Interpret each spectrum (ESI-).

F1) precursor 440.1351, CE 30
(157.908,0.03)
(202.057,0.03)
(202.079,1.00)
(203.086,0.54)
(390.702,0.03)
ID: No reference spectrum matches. Candidate ion formulas, none certain: C23H22NO8- (85% of fragment height). If right, neutral C23H23NO8, [M-H]-. RT = 3.1 min

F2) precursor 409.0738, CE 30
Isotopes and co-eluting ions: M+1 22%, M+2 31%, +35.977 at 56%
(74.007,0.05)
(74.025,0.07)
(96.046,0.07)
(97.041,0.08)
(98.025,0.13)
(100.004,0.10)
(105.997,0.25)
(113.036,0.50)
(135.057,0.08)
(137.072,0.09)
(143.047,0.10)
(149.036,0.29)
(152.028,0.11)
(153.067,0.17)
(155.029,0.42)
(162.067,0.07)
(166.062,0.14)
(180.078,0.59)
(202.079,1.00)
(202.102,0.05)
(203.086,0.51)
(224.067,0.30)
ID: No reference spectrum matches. Formula: undetermined. Low-mass fragments fit 166.062 C7H8N3O2-, 153.067 C7H9N2O2-, 143.047 C5H7N2O3-, 137.072 C7H9N2O-, 113.036 C4H5N2O2-, 100.004 C3H2NO3-, 98.025 C4H4NO2-, 97.041 C4H5N2O-, 96.046 C5H6NO-, 74.025 C2H4NO2-. RT = 3.1 min

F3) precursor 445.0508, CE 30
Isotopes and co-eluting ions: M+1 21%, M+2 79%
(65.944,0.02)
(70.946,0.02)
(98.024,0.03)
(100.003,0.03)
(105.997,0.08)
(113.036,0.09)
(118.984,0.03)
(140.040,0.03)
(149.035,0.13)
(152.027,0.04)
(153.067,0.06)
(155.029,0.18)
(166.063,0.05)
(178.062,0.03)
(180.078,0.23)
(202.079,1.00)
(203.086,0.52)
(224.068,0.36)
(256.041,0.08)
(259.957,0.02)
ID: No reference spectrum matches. Candidate ion formulas, none certain: C17H19Cl2N4O4S- (90% of fragment height); C15H19N4O6P2S- (90% of fragment height). Low-mass fragments fit 153.067 C7H9N2O2-, 113.036 C4H5N2O2-. RT = 3.1 min

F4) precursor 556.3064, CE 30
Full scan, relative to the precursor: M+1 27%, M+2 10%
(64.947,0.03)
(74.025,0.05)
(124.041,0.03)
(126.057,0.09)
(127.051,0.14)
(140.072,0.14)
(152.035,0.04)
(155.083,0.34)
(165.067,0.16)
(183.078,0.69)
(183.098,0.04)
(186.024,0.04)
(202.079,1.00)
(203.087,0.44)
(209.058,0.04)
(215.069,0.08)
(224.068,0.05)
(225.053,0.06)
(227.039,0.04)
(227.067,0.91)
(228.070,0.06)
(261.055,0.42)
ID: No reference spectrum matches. Formula: undetermined. Low-mass fragments fit 155.083 C7H11N2O2-, 140.072 C7H10NO2-, 127.051 C5H7N2O2-. RT = 3.1 min

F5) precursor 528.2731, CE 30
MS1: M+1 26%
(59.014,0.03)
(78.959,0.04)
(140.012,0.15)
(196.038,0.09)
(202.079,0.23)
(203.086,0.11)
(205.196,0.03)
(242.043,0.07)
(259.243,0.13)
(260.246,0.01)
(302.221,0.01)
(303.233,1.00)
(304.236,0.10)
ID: Likely formula C26H44NO8P ([M-H]-, ion C26H43NO8P-). RT = 3.2 min.
Peak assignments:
78.959 O3P-
140.012 C2H7NO4P-
196.038 C5H11NO5P-
242.043 C6H13NO7P-
259.243 C19H31-
303.233 C20H31O2-
Possible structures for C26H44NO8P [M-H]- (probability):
CCCCCC=CCC=CCC=CCC=CCCCC(=O)OC(COC=O)COP(=O)(O)OCCN (in silico): 0.12
CCCCCC=CCC=CCC=CCC=CCCCC(=O)OCC(COP(=O)(O)OCCN)OC=O (in silico): 0.06
something else: 0.82

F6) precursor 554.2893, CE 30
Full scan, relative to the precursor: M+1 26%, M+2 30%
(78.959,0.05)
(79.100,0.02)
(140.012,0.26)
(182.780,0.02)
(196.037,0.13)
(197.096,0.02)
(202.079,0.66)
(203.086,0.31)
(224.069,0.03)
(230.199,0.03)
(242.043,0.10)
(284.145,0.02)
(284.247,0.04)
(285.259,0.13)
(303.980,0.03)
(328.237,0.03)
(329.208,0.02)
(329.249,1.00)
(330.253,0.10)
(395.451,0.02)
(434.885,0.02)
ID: Best ion formula, uncertain: C28H45NO8P-. RT = 3.2 min.
Peak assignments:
78.959 O3P-
140.012 C2H7NO4P-
196.037 C5H11NO5P-
242.043 C6H13NO7P-
285.259 C21H33-
329.249 C22H33O2-

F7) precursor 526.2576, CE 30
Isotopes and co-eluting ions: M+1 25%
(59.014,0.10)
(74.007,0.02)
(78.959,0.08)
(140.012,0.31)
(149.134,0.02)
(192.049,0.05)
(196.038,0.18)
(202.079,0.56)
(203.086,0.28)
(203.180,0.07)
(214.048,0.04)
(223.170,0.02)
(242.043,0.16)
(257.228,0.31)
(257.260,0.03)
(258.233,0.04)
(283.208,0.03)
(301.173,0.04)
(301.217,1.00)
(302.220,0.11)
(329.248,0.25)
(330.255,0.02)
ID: Likely formula C26H42NO8P ([M-H]-, ion C26H41NO8P-). RT = 3.2 min.
Peak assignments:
59.014 C2H3O2-
78.959 O3P-
140.012 C2H7NO4P-
196.038 C5H11NO5P-
203.180 C15H23-
242.043 C6H13NO7P-
257.228 C19H29-
301.217 C20H29O2-
329.248 C22H33O2- (loss of C4H8NO6P)
Possible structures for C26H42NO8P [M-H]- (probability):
CCC=CCC=CCC=CCC=CCC=CCCCC(=O)OC(COC=O)COP(=O)(O)OCCN (in silico): 0.09
CCC=CCC=CCC=CCC=CCC=CCCCC(=O)OCC(COP(=O)(O)OCCN)OC=O (in silico): 0.07
something else: 0.84

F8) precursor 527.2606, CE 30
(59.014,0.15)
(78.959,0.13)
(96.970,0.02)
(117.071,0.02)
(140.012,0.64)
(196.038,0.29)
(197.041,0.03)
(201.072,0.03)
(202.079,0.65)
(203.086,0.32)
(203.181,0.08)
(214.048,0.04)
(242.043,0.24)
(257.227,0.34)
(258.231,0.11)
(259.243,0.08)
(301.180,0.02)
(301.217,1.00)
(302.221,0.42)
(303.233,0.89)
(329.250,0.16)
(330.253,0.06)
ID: Likely formula C26H42NO8P ([M-H]-, ion C26H41NO8P-). What was isolated is the M+1 isotope of that ion. RT = 3.2 min

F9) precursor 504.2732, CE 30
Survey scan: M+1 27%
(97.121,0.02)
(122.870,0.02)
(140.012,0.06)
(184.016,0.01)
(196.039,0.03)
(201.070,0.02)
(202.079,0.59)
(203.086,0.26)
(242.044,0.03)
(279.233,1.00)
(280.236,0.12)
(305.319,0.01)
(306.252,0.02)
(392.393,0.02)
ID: Likely formula C24H44NO8P ([M-H]-, ion C24H43NO8P-). A better scan would help confirm this. RT = 3.2 min.
Peak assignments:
140.012 C2H7NO4P-
279.233 C18H31O2-

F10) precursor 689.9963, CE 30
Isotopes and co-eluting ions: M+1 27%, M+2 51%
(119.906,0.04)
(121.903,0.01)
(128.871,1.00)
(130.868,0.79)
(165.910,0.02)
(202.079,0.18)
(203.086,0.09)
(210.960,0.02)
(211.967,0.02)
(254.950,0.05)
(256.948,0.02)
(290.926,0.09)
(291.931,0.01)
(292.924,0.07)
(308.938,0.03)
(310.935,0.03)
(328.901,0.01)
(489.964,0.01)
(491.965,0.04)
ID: Reads as inorganic or metal-containing ion. RT = 3.4 min

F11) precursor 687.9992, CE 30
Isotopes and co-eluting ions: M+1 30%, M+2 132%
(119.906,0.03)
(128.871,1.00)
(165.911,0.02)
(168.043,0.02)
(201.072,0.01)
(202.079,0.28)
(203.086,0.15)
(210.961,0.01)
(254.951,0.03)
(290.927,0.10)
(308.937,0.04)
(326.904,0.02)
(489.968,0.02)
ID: Reads as inorganic or metal-containing ion. RT = 3.4 min

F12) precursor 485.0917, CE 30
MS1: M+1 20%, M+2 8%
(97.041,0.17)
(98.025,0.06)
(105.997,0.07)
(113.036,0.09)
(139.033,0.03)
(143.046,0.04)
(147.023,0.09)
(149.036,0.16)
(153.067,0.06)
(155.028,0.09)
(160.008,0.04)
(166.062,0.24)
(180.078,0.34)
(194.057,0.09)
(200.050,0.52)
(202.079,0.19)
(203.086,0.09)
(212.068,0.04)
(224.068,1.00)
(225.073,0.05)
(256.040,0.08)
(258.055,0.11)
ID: Likely magnesium adduct ion: MgC17H22N4O9Cl-. RT = 3.5 min

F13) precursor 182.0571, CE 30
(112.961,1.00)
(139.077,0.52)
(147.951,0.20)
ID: Best ion formula, uncertain: C7H8N3O3-. This ion alone may not settle the call. Some main peaks are unassigned, so the spectrum may be mixed. RT = 3.5 min

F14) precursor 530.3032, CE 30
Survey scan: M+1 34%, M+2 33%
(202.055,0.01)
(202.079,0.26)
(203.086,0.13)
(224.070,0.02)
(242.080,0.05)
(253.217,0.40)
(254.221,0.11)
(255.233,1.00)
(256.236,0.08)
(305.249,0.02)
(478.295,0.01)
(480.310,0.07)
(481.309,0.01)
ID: Probably LPC 16:0, C24H50NO7P, as [M+Cl]-. RT = 3.5 min.
Peak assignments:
253.217 C16H29O2-
255.233 C16H31O2-

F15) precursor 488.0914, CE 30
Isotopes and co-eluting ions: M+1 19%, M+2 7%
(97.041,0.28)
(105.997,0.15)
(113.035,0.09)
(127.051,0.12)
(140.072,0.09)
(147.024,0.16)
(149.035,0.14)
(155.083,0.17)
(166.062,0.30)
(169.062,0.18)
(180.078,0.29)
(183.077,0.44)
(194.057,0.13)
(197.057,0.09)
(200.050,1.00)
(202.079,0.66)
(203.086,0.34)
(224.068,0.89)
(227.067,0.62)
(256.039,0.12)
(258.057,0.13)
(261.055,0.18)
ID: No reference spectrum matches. Formula: undetermined. Low-mass fragments fit 169.062 C7H9N2O3-, 155.083 C7H11N2O2-, 127.051 C5H7N2O2-, 113.035 C4H5N2O2-, 97.041 C4H5N2O-. RT = 3.5 min

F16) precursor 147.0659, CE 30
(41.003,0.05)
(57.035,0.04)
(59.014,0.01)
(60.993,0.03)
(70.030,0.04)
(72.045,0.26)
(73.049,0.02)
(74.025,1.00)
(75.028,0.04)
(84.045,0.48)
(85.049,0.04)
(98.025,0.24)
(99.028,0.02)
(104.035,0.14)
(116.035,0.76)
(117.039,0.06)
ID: Best ion formula, uncertain: C6H11O4-. This ion alone may not settle the call. Some main peaks are unassigned, so the spectrum may be mixed. RT = 3.7 min

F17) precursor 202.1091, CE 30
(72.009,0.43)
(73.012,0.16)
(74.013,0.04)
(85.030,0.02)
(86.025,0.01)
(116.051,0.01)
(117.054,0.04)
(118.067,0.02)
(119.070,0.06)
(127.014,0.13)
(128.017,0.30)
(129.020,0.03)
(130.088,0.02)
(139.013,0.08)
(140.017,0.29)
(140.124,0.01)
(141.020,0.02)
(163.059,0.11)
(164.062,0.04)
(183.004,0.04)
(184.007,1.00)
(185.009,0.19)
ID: Likely formula C9H17NO4 ([M-H]-, ion C9H16NO4-). Some main peaks are unassigned, so the spectrum may be mixed. RT = 3.7 min

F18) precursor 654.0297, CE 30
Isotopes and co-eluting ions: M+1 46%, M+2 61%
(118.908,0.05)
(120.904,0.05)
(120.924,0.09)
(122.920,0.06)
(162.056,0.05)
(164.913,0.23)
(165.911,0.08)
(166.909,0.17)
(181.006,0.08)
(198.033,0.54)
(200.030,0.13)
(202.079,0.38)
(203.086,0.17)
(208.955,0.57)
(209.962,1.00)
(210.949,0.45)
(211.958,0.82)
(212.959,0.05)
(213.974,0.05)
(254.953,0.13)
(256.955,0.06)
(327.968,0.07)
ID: Reads as inorganic or metal-containing ion. RT = 3.7 min

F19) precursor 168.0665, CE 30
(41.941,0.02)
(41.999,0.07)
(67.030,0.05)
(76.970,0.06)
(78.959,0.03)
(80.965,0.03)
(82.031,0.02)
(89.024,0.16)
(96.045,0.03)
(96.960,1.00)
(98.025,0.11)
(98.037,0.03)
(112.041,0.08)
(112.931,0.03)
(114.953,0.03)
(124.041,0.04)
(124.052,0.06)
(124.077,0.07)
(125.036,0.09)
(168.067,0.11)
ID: Best ion formula, uncertain: C8H10NO3-. A better scan would help confirm this. Some main peaks are unassigned, so the spectrum may be mixed. RT = 3.7 min

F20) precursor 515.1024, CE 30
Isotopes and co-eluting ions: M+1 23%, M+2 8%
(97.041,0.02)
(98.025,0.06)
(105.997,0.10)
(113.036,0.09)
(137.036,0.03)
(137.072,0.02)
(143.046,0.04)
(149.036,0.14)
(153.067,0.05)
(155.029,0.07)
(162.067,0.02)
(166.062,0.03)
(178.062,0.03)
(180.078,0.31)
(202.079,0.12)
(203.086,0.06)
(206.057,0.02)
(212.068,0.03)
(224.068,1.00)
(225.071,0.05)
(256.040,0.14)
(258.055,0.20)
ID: Likely formula C18H24N6O8S2 ([M-H]-, ion C18H23N6O8S2-). RT = 3.7 min.
Peak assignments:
98.025 C4H4NO2-
105.997 C2H4NO2S-
113.036 C4H5N2O2-
143.046 C5H7N2O3-
149.036 C7H5N2O2-
153.067 C7H9N2O2-
155.029 C6H7N2OS-
180.078 C8H10N3O2-
224.068 C9H10N3O4-
Possible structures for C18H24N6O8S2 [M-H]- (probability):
N#CCCC(=O)NC(CSSCC(NC(=O)CCC#N)C(=O)NCC(=O)O)C(=O)NCC(=O)O (in silico): 0.13
something else: 0.87

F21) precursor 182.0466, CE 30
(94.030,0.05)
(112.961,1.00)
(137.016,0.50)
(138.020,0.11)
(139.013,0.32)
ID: Best ion formula, uncertain: C8H8NO4-. A better scan would help confirm this. Some main peaks are unassigned, so the spectrum may be mixed. RT = 3.7 min

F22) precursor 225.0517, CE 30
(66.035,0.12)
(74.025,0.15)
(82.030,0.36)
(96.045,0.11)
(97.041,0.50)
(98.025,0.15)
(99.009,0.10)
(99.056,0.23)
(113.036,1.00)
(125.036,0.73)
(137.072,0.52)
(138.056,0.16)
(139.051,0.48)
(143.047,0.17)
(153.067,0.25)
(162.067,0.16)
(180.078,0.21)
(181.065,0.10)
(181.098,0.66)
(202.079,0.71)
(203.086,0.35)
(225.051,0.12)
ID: Best ion formula, uncertain: C9H9N2O5-. The spectrum may be mixed. RT = 3.7 min.
Peak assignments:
66.035 C4H4N- (loss of C5H5NO5)
74.025 C2H4NO2- (loss of C7H5NO3)
82.030 C4H4NO- (loss of C5H5NO4)
96.045 C5H6NO- (loss of C4H3NO4)
97.041 C4H5N2O- (loss of C5H4O4)
98.025 C4H4NO2- (loss of C5H5NO3)
99.009 C4H3O3- (loss of C5H6N2O2)
113.036 C4H5N2O2- (loss of C5H4O3)
125.036 C5H5N2O2- (loss of C4H4O3)
137.072 C7H9N2O- (loss of C2O4)
138.056 C7H8NO2- (loss of C2HNO3)
139.051 C6H7N2O2- (loss of C3H2O3)
143.047 C5H7N2O3- (loss of C4H2O2)
153.067 C7H9N2O2- (loss of C2O3)
225.051 precursor

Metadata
Acquired on: Thermo Orbitrap Exploris 120
Run type: pooled QC
This injection: material: Tumor cells; chromatography: HILIC; ACQUITY UPLC BEH Amide (150 x 2.1 mm, 1.7 μm)
Title: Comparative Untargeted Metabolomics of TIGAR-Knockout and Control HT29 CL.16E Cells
